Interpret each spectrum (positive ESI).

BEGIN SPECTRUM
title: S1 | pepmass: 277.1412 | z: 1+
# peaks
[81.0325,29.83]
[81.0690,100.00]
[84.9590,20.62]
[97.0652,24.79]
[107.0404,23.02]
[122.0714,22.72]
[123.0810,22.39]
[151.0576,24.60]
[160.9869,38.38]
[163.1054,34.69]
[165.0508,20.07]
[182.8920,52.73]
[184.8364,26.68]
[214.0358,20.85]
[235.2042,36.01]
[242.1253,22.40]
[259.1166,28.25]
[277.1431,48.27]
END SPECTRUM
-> Best ion formula, uncertain: C16H21O4+. This spectrum alone may not be enough to confirm it. Much of the strong signal is not assigned to this ion.

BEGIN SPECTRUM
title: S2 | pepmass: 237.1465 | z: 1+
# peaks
[55.0201,57.81]
[55.0550,50.00] (C4H7+)
[69.0684,37.94] (C5H9+)
[79.0543,39.09] (C6H7+)
[81.0691,66.75] (C6H9+)
[85.0655,40.72] (C5H9O+)
[97.0645,46.24] (C6H9O+)
[105.0688,100.00] (C8H9+)
[107.0839,77.98]
[109.1000,51.81] (C8H13+)
[121.0996,47.90]
[131.0845,43.48] (C10H11+)
[135.0800,62.16] (C9H11O+)
[149.0929,39.01]
[163.0728,64.55]
[175.1098,74.07]
[177.1246,49.95]
[201.1438,41.36]
END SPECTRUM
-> Best ion formula, uncertain: C14H21O3+. This spectrum alone may not be enough to confirm it.

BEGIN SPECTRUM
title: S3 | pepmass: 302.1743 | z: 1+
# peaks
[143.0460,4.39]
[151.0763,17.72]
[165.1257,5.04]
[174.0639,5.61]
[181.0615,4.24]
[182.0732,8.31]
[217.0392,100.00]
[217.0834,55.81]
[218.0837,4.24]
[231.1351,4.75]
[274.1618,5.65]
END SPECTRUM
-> Ion formula C18H24NO3+; adduct and structure open. Much of the strong signal is not assigned to this ion.

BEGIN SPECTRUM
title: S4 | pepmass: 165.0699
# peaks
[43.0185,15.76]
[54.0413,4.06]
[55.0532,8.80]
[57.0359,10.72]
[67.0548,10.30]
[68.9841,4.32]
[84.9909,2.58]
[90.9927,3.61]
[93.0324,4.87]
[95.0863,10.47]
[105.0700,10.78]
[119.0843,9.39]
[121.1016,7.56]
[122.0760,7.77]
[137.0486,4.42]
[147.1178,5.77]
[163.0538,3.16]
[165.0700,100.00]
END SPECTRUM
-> By mass alone: 55.0532 C4H7+, 43.0185 C2H3O+.

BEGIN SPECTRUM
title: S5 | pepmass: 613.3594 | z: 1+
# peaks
[180.1004,100.00]
[181.1045,14.31]
[305.1846,30.52] (C17H25N2O3+)
[581.2377,11.94]
[582.2421,4.24]
[596.2014,22.61]
[613.3533,7.73] (C33H49N4O7+ (precursor))
END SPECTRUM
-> Best ion formula, uncertain: C33H49N4O7+.

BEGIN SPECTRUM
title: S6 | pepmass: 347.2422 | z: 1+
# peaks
[69.0697,10.74] (C5H9+)
[81.0698,21.85] (C6H9+)
[91.0546,9.54] (C7H7+)
[95.0861,9.47] (C7H11+)
[109.0997,9.86] (C8H13+)
[133.1010,17.38] (C10H13+)
[145.1016,11.23] (C11H13+)
[147.1165,10.90] (C11H15+)
[149.0957,13.23] (C10H13O+)
[153.0892,20.74]
[167.1055,13.90] (C10H15O2+)
[229.1924,11.11]
[257.1894,9.51] (C18H25O+ (H10O5 lost))
[265.2150,13.38] (C17H29O2+ (CH6O4 lost))
[275.1985,66.99] (C18H27O2+ (H8O4 lost))
[276.2024,10.40]
[293.2093,100.00] (C18H29O3+ (3 H2O lost))
[294.2127,10.60]
END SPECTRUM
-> Ion C18H35O6+, likely [M+H]+ of C18H34O6; structure open. Likely class: Fatty Acyls.
Ranked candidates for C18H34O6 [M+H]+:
- 30% Phloionic acid, O=C(O)CCCCCCCC(O)C(O)CCCCCCCC(=O)O
- 70% other

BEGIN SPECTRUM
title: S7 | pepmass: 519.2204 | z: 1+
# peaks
[343.1866,81.64] (C19H28NaO4+)
[344.1898,15.62]
[466.2028,5.07]
[484.2100,4.87]
[502.2238,9.48]
[519.2174,100.00] (C25H36NaO10+ (precursor))
END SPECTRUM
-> Best ion formula, uncertain: C25H36NaO10+.

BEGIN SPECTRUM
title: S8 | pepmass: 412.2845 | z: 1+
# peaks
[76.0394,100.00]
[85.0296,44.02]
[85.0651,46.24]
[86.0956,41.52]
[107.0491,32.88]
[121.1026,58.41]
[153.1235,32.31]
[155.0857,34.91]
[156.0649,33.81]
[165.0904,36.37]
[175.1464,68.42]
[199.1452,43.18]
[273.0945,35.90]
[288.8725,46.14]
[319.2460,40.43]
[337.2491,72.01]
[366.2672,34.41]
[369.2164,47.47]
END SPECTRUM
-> Best ion formula, uncertain: C26H38NO3+.

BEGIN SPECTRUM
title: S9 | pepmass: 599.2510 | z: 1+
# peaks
[121.1028,3.38]
[184.0735,2.57]
[208.1067,3.84] (C10H14N3O2+)
[257.9255,2.82]
[269.1403,2.54]
[285.1251,5.85]
[297.1214,17.07] (C17H17N2O3+)
[313.1172,10.05] (C17H17N2O4+)
[313.1521,2.96]
[317.0619,2.85]
[397.1662,2.71]
[464.1637,3.87]
[482.1694,3.90] (C28H24N3O5+)
[581.2363,60.64] (C33H33N4O6+ (H2O lost))
[582.2350,4.76]
[599.2490,100.00] (C33H35N4O7+ (precursor))
END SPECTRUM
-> Ion C33H35N4O7+, likely [M+H]+ of C33H34N4O7; structure open. Likely class: Tetrapyrroles and derivatives.

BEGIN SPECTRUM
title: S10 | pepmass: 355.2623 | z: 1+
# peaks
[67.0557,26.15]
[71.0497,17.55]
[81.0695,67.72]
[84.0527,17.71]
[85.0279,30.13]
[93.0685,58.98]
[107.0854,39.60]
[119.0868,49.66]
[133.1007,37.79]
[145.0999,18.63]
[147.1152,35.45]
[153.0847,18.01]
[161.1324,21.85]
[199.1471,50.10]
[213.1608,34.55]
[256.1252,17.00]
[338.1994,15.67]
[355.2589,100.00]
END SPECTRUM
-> By mass alone: 161.1324 C12H17+, 133.1007 C10H13+, 107.0854 C8H11+, 85.0279 C4H5O2+, 81.0695 C6H9+, 71.0497 C4H7O+.

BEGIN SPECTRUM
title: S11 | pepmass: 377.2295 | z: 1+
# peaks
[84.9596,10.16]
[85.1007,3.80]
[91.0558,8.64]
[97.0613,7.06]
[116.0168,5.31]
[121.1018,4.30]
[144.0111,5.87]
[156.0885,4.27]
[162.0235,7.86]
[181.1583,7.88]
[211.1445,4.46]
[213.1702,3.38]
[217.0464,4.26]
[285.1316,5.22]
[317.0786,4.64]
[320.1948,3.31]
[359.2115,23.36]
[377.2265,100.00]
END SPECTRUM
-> Best ion formula, uncertain: C20H34NaO5+.

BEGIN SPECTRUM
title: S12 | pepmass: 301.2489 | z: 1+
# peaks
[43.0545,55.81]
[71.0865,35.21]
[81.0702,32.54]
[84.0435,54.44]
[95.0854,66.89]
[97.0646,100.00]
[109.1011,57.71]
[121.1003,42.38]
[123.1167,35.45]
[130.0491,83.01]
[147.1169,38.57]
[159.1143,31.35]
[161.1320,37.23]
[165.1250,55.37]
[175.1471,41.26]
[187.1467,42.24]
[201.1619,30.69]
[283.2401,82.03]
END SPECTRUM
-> By mass alone: 130.0491 C5H8NO3+, 123.1167 C9H15+, 109.1011 C8H13+, 95.0854 C7H11+, 81.0702 C6H9+, 71.0865 C5H11+, 43.0545 C3H7+.

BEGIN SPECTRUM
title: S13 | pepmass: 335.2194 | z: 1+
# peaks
[43.0182,30.96] (C2H3O+)
[43.0549,16.16] (C3H7+)
[55.0544,31.62] (C4H7+)
[69.0703,23.30] (C5H9+)
[81.0702,19.07] (C6H9+)
[83.0485,15.30] (C5H7O+)
[83.0852,27.64] (C6H11+)
[93.0692,20.90] (C7H9+)
[95.0848,41.16] (C7H11+)
[109.0642,28.91] (C7H9O+)
[109.1002,25.12] (C8H13+)
[110.1047,24.60]
[111.0796,17.19] (C7H11O+)
[119.0850,23.18] (C9H11+)
[181.0805,19.95]
[191.1418,100.00]
[202.1289,15.03]
[335.2191,47.39] (C18H32NaO4+ (precursor))
END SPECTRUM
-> Best ion formula, uncertain: C18H32NaO4+. This spectrum alone may not be enough to confirm it.

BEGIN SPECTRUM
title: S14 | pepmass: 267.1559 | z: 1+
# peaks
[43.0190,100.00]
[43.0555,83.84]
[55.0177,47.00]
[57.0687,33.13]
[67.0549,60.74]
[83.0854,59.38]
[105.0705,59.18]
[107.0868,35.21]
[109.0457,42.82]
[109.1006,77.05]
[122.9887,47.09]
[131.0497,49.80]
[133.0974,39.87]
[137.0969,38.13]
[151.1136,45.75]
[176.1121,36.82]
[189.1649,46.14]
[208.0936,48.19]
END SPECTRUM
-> By mass alone: 109.1006 C8H13+, 83.0854 C6H11+, 67.0549 C5H7+, 57.0687 C4H9+, 55.0177 C3H3O+, 43.0190 C2H3O+.

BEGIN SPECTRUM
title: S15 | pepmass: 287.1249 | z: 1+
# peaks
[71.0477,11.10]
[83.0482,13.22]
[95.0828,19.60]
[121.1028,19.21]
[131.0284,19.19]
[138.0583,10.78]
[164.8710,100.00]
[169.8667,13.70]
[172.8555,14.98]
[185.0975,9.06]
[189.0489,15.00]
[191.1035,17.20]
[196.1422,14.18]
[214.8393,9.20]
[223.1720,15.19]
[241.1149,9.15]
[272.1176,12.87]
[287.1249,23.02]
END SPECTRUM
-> No annotation.

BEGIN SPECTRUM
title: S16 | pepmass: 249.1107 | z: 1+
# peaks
[43.0173,5.74] (C2H3O+)
[55.0544,100.00] (C4H7+)
[79.0538,6.11] (C6H7+)
[83.0847,7.23] (C6H11+)
[85.0640,7.62] (C5H9O+)
[93.0703,12.04] (C7H9+)
[95.0475,6.21]
[95.0855,15.97] (C7H11+)
[105.0699,12.18] (C8H9+)
[107.0863,6.08] (C8H11+)
[127.0394,6.95] (C6H7O3+)
[135.0464,11.41]
[137.0228,5.65] (C7H5O3+)
[139.0389,5.92] (C7H7O3+)
[153.0537,74.85] (C8H9O3+ (C6H8O lost))
[165.0523,15.89]
[189.0897,17.88] (C12H13O2+ (C2H4O2 lost))
[207.1001,14.88] (C12H15O3+ (C2H2O lost))
END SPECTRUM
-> Best ion formula, uncertain: C14H17O4+.

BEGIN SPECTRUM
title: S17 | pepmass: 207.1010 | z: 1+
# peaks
[43.0545,30.42] (C3H7+)
[44.9798,24.05]
[55.0548,100.00] (C4H7+)
[79.0538,10.47] (C6H7+)
[85.0663,10.61]
[93.0336,19.71] (C6H5O+)
[101.0245,10.21]
[105.0702,11.44] (C8H9+)
[121.1013,15.98] (C9H13+ (C3H2O3 lost))
[123.0800,23.18] (C8H11O+ (C4H4O2 lost))
[128.0586,10.88]
[135.0403,23.90]
[147.0766,25.71]
[149.0963,13.76] (C10H13O+ (C2H2O2 lost))
[153.0547,54.05] (C8H9O3+ (C4H6 lost))
[161.9288,14.36]
[171.1156,15.42]
[189.1612,15.75]
END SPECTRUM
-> Ion C12H15O3+, likely [M+H]+ of C12H14O3; structure open.

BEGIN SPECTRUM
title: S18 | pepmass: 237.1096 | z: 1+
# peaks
[43.0185,5.08] (C2H3O+)
[43.0550,6.41] (C3H7+)
[57.0707,13.11] (C4H9+)
[71.0487,5.04] (C4H7O+)
[135.0440,7.82] (C8H7O2+)
[139.0386,20.58] (C7H7O3+ (C6H10O lost))
[153.0537,28.69] (C8H9O3+ (C5H8O lost))
[191.1056,4.09] (C12H15O2+ (CH2O2 lost))
[195.1011,100.00] (C11H15O3+ (C2H2O lost))
END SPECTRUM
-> Ion C13H17O4+, likely [M+H]+ of C13H16O4; structure open.

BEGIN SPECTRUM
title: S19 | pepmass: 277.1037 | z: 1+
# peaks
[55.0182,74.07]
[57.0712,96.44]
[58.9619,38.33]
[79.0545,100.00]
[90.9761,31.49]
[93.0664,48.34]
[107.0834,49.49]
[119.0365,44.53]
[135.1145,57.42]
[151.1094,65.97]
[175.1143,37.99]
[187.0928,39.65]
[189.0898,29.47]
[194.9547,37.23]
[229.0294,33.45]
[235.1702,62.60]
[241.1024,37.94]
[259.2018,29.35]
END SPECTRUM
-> By mass alone: 79.0545 C6H7+, 55.0182 C3H3O+.

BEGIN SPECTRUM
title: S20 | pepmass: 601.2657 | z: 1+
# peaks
[297.1214,13.16] (C17H17N2O3+)
[514.6094,4.00]
[583.2536,100.00] (C33H35N4O6+ (H2O lost))
[584.2612,11.52] (C33H36N4O6+•)
END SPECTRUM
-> Best ion formula, uncertain: C33H37N4O7+.

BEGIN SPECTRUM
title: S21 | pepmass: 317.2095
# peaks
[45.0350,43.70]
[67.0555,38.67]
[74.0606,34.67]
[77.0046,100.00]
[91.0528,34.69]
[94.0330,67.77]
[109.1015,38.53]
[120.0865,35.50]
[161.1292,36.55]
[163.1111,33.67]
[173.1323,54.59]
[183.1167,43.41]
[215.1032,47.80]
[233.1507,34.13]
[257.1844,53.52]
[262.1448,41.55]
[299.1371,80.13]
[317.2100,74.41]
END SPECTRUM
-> By mass alone: 173.1323 C13H17+, 109.1015 C8H13+, 74.0606 C3H8NO+.

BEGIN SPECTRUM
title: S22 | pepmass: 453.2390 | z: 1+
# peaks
[101.1153,4.64]
[117.0674,4.14]
[123.1173,5.10] (C9H15+)
[134.0969,4.07] (C9H12N+)
[192.1013,15.92] (C11H14NO2+)
[234.1480,100.00] (C14H20NO2+)
[235.1478,8.31] (C18H19+)
[435.2698,5.44]
[453.2400,12.72] (C26H33N2O5+ (precursor))
END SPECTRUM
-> Tentatively Delapril, CCOC(=O)C(CCc1ccccc1)NC(C)C(=O)N(CC(=O)O)C1Cc2ccccc2C1 or a related isomer (C26H32N2O5, [M+H]+).
Ranked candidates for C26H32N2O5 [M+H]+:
- 56% Delapril, CCOC(=O)C(CCc1ccccc1)NC(C)C(=O)N(CC(=O)O)C1Cc2ccccc2C1
- 3% CCOC(=O)C(CCc1ccccc1)NC(C)C(=O)N1c2ccccc2CC1C(=O)OCC (in silico)
- 41% other

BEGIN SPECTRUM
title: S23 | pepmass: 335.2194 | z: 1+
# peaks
[43.0543,52.15] (C3H7+)
[67.0548,37.99] (C5H7+)
[71.0138,50.24] (C3H3O2+)
[81.0697,52.93] (C6H9+)
[93.0689,92.82] (C7H9+)
[95.0842,40.82] (C7H11+)
[99.0799,66.60] (C6H11O+)
[109.0654,37.21] (C7H9O+)
[109.1002,57.28] (C8H13+)
[131.0850,91.11] (C10H11+)
[147.0760,53.12]
[155.0856,36.62] (C12H11+)
[169.1010,52.05] (C13H13+)
[181.1240,39.33]
[191.1412,100.00] (C13H19O+)
[253.1910,51.07]
[299.1949,55.13]
[335.2178,42.85] (C20H31O4+ (precursor))
END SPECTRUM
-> Best ion formula, uncertain: C20H31O4+.

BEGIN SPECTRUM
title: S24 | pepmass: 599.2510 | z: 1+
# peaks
[64.9778,5.75]
[84.0801,9.00] (C5H10N+)
[287.1366,9.62]
[293.1364,4.78]
[297.1220,18.64] (C17H17N2O3+)
[313.1137,19.49] (C12H17N4O6+)
[336.1074,4.83] (C16H18NO7+)
[405.1739,5.66] (C19H25N4O6+)
[423.3217,6.77]
[464.1766,9.84] (C32H22N3O+)
[480.7350,4.84]
[490.9236,4.26]
[523.9131,5.28]
[526.2205,7.84] (C32H32NO6+ (CH3N3O lost))
[577.7897,5.57]
[581.2379,31.76] (C33H33N4O6+ (H2O lost))
[582.2389,8.00]
[599.2461,100.00] (C33H35N4O7+ (precursor))
END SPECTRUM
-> Best ion formula, uncertain: C33H35N4O7+.

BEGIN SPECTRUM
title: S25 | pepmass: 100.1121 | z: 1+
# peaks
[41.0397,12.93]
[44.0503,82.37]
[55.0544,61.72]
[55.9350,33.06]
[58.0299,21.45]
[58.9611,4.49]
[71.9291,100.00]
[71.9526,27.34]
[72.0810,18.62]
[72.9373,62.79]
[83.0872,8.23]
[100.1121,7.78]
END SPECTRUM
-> Ion C6H14N+, likely [M+H]+ of C6H13N; structure open. Much of the strong signal is not assigned to this ion.

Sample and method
Sample origin: Homo sapiens
Mass spectrometer: 6545 Q-TOF LC/MS
Study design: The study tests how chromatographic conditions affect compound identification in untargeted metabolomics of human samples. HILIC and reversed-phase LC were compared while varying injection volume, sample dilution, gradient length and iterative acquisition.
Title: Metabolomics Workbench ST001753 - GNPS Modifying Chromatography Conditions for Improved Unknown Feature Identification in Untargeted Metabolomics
